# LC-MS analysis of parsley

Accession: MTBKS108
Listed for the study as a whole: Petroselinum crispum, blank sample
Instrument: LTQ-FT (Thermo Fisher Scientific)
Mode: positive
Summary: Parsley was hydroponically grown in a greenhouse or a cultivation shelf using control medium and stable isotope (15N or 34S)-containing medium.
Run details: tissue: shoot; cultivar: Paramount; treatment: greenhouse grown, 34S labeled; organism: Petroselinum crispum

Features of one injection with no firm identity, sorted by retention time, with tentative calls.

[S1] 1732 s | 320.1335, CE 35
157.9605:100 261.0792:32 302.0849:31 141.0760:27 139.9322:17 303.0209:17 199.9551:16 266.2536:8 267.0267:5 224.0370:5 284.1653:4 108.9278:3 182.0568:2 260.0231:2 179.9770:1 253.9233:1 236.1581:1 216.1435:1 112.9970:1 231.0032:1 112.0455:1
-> Ion formula probably C13H22NO8+. A better scan would help confirm this. Some main peaks are unassigned, so the spectrum may be mixed.

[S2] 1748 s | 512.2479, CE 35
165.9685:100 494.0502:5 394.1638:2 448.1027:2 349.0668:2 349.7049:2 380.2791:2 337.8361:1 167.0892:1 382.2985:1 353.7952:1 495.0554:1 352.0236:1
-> Unassigned.

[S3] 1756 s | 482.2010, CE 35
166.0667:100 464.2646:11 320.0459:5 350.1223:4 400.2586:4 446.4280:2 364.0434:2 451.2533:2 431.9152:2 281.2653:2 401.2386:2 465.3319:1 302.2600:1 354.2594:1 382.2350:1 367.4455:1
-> Tentative formulas, best first: C19H38N3O5P2S+ (49% of fragment height).

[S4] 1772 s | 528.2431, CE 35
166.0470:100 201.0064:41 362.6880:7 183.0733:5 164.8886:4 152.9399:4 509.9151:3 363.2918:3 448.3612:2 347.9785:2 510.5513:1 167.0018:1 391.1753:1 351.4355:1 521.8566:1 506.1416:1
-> Tentative formulas, best first: C25H38NO11+ (53% of fragment height).

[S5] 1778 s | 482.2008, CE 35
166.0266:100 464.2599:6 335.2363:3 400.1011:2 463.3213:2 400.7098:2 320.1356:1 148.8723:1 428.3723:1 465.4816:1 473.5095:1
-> Tentative formulas, best first: C27H32NO5S+ (50% of fragment height).

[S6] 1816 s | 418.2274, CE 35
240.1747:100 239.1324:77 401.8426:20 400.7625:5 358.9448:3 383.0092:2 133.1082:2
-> Unassigned.

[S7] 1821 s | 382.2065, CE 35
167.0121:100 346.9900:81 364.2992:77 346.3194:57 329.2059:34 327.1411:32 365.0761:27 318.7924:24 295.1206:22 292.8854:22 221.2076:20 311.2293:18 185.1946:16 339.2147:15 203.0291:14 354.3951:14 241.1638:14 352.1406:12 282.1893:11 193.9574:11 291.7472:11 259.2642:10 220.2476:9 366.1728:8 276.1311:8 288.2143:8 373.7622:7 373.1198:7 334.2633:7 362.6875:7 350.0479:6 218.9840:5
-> Ion formula probably C16H32NO9+. A better scan would help confirm this. Some main peaks are unassigned, so the spectrum may be mixed.

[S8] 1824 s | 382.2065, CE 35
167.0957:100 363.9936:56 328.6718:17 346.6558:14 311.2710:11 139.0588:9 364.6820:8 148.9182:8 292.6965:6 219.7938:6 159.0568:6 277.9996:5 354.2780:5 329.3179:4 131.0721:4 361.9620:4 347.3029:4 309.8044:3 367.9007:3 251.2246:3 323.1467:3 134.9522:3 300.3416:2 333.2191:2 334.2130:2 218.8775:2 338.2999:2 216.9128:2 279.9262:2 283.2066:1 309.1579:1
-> Ion formula probably C16H32NO9+. A better scan would help confirm this.

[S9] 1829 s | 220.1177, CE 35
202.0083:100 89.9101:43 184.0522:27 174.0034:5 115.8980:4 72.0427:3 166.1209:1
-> Ion formula probably C9H18NO5+. Some main peaks are unassigned, so the spectrum may be mixed.

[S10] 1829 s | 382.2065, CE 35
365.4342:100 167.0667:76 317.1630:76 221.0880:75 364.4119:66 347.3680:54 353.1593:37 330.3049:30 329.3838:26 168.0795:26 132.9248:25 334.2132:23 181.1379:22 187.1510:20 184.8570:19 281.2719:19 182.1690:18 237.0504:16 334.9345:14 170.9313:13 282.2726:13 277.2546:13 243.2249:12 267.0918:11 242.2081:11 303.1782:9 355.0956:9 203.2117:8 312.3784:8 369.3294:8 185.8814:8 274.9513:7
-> Ion formula probably C16H32NO9+. A better scan would help confirm this. Some main peaks are unassigned, so the spectrum may be mixed.

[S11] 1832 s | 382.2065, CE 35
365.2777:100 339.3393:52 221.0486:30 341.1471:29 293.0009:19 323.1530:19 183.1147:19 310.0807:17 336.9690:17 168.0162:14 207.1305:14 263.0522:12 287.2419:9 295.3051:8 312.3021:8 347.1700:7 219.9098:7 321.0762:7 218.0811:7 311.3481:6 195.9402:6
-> Ion formula probably C16H32NO9+. A better scan would help confirm this. Some main peaks are unassigned, so the spectrum may be mixed.

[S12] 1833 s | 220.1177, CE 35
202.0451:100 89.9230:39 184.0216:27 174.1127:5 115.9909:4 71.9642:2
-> Ion formula probably C9H18NO5+. Some main peaks are unassigned, so the spectrum may be mixed.

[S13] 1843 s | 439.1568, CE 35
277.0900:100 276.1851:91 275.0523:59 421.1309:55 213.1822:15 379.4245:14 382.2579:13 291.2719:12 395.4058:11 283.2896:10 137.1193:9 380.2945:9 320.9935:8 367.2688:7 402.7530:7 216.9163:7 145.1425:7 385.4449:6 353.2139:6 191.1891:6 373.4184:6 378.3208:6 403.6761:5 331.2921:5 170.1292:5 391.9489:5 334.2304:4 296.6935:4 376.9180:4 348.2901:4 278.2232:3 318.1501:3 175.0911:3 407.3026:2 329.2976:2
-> Ion formula probably C19H28NaO10+. Some main peaks are unassigned, so the spectrum may be mixed.

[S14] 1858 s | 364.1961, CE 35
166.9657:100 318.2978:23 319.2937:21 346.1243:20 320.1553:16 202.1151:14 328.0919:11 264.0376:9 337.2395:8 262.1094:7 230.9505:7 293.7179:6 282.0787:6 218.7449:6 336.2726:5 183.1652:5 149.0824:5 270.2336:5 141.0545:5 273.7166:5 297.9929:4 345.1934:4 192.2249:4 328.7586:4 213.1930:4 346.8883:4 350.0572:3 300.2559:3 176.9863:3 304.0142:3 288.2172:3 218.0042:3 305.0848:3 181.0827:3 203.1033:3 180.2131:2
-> Ion formula probably C16H30NO8+. Another ion of the same compound would help confirm this. Some main peaks are unassigned, so the spectrum may be mixed. The spectrum may be mixed.

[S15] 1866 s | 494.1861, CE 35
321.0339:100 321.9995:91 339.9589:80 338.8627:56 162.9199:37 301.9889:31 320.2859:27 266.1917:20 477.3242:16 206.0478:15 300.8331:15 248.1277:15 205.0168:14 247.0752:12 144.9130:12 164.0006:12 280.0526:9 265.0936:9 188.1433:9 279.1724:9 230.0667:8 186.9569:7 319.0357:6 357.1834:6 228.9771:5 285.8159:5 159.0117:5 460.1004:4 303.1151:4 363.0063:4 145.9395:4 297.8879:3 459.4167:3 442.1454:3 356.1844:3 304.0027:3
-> The ion is C20H32NO13+. A better scan would help confirm this. Some main peaks are unassigned, so the spectrum may be mixed.
